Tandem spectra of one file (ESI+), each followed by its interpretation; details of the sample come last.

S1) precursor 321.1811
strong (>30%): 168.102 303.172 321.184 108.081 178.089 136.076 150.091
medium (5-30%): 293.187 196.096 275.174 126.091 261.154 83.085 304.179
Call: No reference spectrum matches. No formula scored well. Mass differences fit CH2O2 to 275.174. Low-mass fragments fit 168.102 C9H14NO2+, 150.091 C9H12NO+, 108.081 C7H10N+. Retention time: 3.6 min.

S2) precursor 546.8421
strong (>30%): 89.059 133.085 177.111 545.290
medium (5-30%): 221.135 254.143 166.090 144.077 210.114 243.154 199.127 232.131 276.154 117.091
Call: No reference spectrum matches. No formula scored well. Low-mass fragments fit 117.091 C6H13O2+, 89.059 C4H9O2+. Often a marker: 89.059 (polyethylene glycol unit); isomers are possible. Retention time: 3.6 min.

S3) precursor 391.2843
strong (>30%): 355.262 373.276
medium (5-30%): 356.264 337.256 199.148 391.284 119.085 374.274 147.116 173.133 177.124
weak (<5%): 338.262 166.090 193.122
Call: Composition C24H39O4+; not identified further. This scan alone may not settle the call. Retention time: 3.6 min.

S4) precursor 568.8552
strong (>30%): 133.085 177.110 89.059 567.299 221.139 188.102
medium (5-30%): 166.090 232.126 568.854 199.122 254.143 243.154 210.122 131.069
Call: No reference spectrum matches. No formula scored well. Low-mass fragments fit 133.085 C6H13O3+, 89.059 C4H9O2+. Often a marker: 133.085 (polyethylene glycol unit), 89.059 (polyethylene glycol unit); isomers are possible. Retention time: 3.6 min.

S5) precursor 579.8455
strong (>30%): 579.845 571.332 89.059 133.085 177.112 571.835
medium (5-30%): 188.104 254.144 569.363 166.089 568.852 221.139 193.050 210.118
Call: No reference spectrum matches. No formula scored well. Low-mass fragments fit 133.085 C6H13O3+, 89.059 C4H9O2+. Often a marker: 133.085 (polyethylene glycol unit), 89.059 (polyethylene glycol unit); isomers are possible. Retention time: 3.6 min.

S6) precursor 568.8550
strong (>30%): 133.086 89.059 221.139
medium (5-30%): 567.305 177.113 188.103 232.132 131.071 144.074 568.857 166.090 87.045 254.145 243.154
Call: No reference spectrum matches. No formula scored well. Low-mass fragments fit 133.086 C6H13O3+, 89.059 C4H9O2+. Often a marker: 133.086 (polyethylene glycol unit), 89.059 (polyethylene glycol unit); isomers are possible. Retention time: 3.7 min.

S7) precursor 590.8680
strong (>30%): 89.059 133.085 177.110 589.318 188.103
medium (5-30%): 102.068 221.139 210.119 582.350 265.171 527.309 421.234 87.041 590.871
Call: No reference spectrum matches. No formula scored well. Low-mass fragments fit 133.085 C6H13O3+, 89.059 C4H9O2+. Often a marker: 133.085 (polyethylene glycol unit), 89.059 (polyethylene glycol unit); isomers are possible. Retention time: 3.7 min.

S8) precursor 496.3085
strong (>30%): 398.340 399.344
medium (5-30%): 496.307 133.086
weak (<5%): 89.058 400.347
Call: Ion C27H46NO5S+, likely [M+H]+ of C27H45NO5S; structure open. This scan alone may not settle the call. Confidence 0.75. Retention time: 3.7 min.
Structure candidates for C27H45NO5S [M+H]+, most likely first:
- CC(C)CCCC(C)C1CCC2C3CC(=NO)C4=CC(OS(=O)(=O)O)CCC4(C)C3CCC12C, p=0.15
- none of these, p=0.85

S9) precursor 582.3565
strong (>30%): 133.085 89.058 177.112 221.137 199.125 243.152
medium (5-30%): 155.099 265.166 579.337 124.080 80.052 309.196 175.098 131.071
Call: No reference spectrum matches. No formula scored well. Low-mass fragments fit 133.085 C6H13O3+. Often a marker: 133.085 (polyethylene glycol unit); isomers are possible. Retention time: 3.7 min.

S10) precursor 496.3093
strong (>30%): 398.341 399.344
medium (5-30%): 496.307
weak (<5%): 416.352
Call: Best ion formula, uncertain: C27H46NO5S+. Likely class: Steroids and steroid derivatives. Confidence 0.52. Retention time: 3.7 min.

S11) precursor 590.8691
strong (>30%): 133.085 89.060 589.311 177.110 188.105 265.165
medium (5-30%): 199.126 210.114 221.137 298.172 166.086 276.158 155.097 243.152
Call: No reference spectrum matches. No formula scored well. Low-mass fragments fit 166.086 C9H12NO2+, 89.060 C4H9O2+. Often a marker: 89.060 (polyethylene glycol unit); isomers are possible. Retention time: 3.7 min.

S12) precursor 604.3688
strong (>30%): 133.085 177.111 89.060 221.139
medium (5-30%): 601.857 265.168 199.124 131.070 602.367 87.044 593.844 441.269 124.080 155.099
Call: Composition C30H54NO11+; not identified further. This scan alone may not settle the call. Confidence 0.94. Retention time: 3.7 min.

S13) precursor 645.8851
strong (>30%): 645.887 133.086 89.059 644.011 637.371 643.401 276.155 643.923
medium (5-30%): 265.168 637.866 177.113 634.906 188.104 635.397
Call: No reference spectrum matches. No formula scored well. Low-mass fragments fit 133.086 C6H13O3+, 89.059 C4H9O2+. Often a marker: 133.086 (polyethylene glycol unit), 89.059 (polyethylene glycol unit); isomers are possible. Retention time: 3.7 min.

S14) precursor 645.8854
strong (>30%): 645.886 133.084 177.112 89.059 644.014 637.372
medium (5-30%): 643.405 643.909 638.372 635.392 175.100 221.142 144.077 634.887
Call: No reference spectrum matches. No formula scored well. Low-mass fragments fit 89.059 C4H9O2+. Often a marker: 89.059 (polyethylene glycol unit); isomers are possible. Retention time: 3.7 min.

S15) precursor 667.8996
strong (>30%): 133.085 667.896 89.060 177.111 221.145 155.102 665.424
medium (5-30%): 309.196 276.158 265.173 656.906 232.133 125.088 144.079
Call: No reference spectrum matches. No formula scored well. Low-mass fragments fit 133.085 C6H13O3+, 89.060 C4H9O2+. Often a marker: 133.085 (polyethylene glycol unit), 89.060 (polyethylene glycol unit); isomers are possible. Retention time: 3.8 min.

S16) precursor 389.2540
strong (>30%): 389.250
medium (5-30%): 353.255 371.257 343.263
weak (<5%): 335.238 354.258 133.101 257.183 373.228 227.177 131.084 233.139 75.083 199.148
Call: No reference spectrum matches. No formula scored well. Low-mass fragments fit 133.101 C10H13+. Retention time: 3.8 min.

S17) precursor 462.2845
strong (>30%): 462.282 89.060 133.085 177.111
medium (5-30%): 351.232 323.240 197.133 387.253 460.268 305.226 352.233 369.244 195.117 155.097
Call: Best ion formula, uncertain: C26H40NO6+. Confidence 0.89. Retention time: 3.8 min.

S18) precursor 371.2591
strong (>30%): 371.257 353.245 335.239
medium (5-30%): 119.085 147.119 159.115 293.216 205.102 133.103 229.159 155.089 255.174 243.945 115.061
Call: Composition C24H35O3+; not identified further. This scan alone may not settle the call. Retention time: 3.8 min.

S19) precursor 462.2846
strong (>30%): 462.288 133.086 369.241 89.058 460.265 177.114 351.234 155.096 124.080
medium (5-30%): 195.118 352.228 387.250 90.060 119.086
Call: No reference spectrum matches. No formula scored well. Mass differences fit C2H5NO2 to 387.250. Low-mass fragments fit 133.086 C6H13O3+. Often a marker: 133.086 (polyethylene glycol unit); isomers are possible. Retention time: 3.8 min.

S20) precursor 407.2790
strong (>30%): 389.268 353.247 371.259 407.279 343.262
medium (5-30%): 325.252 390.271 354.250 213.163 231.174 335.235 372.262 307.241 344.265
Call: [M+H]+ of C24H38O5; best candidate, uncertain: 3-alpha-7-beta-12-keto, CC(CCC(=O)O)C1CCC2C3C(O)CC4CC(O)CCC4(C)C3CC(=O)C12C. Likely class: Steroids and steroid derivatives. Confidence 0.56. Retention time: 3.8 min.
Structure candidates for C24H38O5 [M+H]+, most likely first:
- 3-alpha-7-beta-12-keto, CC(CCC(=O)O)C1CCC2C3C(O)CC4CC(O)CCC4(C)C3CC(=O)C12C, p=0.56
- 3alpha,12beta-Dihydroxy-11-oxo-5beta-cholan-24-oic Acid, CC(CCC(=O)O)C1CCC2C3CCC4CC(O)CCC4(C)C3C(=O)C(O)C12C, p=0.05
- CC(CCC(=O)O)C1CC(=O)C2C3CCC4CC(O)CCC4(C)C3CC(O)C12C, p=0.04
- none of these, p=0.35

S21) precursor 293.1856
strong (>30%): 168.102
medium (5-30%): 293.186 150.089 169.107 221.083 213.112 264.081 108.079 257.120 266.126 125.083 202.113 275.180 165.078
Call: Ion C16H25N2O3+, likely [M+H]+ of C16H24N2O3; structure open. Confidence 0.79. Retention time: 3.9 min.

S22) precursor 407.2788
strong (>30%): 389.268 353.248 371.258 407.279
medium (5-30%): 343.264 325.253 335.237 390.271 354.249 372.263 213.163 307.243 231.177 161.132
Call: [M+H]+ of C24H38O5; best candidate, uncertain: 3-alpha-7-beta-12-keto, CC(CCC(=O)O)C1CCC2C3C(O)CC4CC(O)CCC4(C)C3CC(=O)C12C. Likely class: Steroids and steroid derivatives. Confidence 0.55. Retention time: 3.9 min.
Structure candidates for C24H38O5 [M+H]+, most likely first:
- 3-alpha-7-beta-12-keto, CC(CCC(=O)O)C1CCC2C3C(O)CC4CC(O)CCC4(C)C3CC(=O)C12C, p=0.55
- 3alpha,12beta-Dihydroxy-11-oxo-5beta-cholan-24-oic Acid, CC(CCC(=O)O)C1CCC2C3CCC4CC(O)CCC4(C)C3C(=O)C(O)C12C, p=0.05
- CC(CCC(=O)O)C1CC(=O)C2C3CCC4CC(O)CCC4(C)C3CC(O)C12C, p=0.04
- none of these, p=0.36

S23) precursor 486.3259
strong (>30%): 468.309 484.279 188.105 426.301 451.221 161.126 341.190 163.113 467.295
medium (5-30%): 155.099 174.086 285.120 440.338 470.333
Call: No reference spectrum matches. No formula scored well. Low-mass fragments fit 174.086 C6H12N3O3+. Retention time: 3.9 min.

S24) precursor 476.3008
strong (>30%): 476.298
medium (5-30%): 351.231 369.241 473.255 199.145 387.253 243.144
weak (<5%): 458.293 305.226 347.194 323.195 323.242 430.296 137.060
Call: Best ion formula, uncertain: C27H42NO6+. Retention time: 3.9 min.

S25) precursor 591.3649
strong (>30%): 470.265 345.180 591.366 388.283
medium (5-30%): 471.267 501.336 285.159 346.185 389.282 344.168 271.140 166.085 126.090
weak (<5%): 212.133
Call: Best ion formula, uncertain: C32H51N2O8+. This scan alone may not settle the call. Confidence 0.59. Retention time: 3.9 min.

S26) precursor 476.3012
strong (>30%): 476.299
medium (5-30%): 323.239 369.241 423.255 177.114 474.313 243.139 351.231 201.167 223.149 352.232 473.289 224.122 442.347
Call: Best ion formula, uncertain: C27H42NO6+. This scan alone may not settle the call. Retention time: 3.9 min.

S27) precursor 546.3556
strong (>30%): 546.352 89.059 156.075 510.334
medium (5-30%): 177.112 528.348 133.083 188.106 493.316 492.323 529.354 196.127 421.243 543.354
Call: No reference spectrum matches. No formula scored well. Mass differences fit 2 H2O to 510.334, 3 H2O to 492.323. Low-mass fragments fit 89.059 C4H9O2+. Often a marker: 89.059 (polyethylene glycol unit); isomers are possible. Retention time: 3.9 min.

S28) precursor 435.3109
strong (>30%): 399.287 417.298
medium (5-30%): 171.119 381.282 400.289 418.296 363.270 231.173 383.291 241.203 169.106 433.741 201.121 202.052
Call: Composition C26H43O5+; not identified further. Retention time: 4.0 min.

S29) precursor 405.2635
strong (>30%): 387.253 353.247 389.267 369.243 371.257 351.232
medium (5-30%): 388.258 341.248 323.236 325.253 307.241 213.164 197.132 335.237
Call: Composition C24H37O5+; not identified further. Retention time: 4.0 min.

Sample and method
Species: Homo sapiens
Instrument: maXis impact HD
Run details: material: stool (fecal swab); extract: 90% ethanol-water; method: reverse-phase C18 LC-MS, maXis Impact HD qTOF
Dataset: American Gut Phase 1 - Metabolomics
